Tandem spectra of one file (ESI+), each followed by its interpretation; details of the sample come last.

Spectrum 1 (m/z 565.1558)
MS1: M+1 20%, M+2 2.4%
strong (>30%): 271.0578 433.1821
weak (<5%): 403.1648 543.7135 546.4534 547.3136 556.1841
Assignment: Ion formula probably C26H29O14+. A better scan would help confirm this. Retention time: 6314 s. Energy setting: 35.

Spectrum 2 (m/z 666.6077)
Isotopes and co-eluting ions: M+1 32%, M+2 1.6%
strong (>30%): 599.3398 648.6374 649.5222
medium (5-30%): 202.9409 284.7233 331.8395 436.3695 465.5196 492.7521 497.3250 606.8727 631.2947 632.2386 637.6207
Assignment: Likely inorganic or metal-containing ion. (p = 0.65). Retention time: 6054 s. Energy setting: 35.

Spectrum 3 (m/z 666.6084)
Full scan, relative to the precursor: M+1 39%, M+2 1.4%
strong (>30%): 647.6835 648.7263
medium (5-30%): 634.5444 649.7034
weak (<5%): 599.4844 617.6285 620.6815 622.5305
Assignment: Likely inorganic or metal-containing ion. (p = 0.65). Retention time: 6155 s. Energy setting: 35.

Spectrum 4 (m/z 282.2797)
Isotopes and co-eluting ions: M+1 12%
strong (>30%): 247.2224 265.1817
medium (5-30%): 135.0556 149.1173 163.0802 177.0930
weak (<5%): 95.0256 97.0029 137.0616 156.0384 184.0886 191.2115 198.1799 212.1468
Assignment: Ion formula probably C18H36NO+. A better scan would help confirm this. Some main peaks are unassigned, so the spectrum may be mixed. Retention time: 6288 s. Energy setting: 35.

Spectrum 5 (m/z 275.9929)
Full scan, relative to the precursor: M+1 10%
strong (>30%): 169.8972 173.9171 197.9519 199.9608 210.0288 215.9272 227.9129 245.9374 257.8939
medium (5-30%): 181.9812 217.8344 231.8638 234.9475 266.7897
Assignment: Likely inorganic or metal-containing ion. (p = 0.65). Retention time: 6320 s. Energy setting: 35.

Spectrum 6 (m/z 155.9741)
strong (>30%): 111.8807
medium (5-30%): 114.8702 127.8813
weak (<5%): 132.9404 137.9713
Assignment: Likely inorganic or metal-containing ion. (p = 0.65). Retention time: 6340 s. Energy setting: 35.

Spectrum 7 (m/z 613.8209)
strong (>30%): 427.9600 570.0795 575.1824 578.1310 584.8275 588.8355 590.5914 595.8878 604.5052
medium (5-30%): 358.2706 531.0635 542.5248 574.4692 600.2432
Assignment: Likely inorganic or metal-containing ion. (p = 0.65). Retention time: 6346 s. Energy setting: 35.

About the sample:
Listed for the study as a whole: Petroselinum crispum, blank sample
Acquired on: LTQ-FT (Thermo Fisher Scientific)
Run details: tissue: shoot; cultivar: Paramount; treatment: cultivation shelf grown, 34S labeled; organism: Petroselinum crispum
Title: LC-MS analysis of parsley
Repository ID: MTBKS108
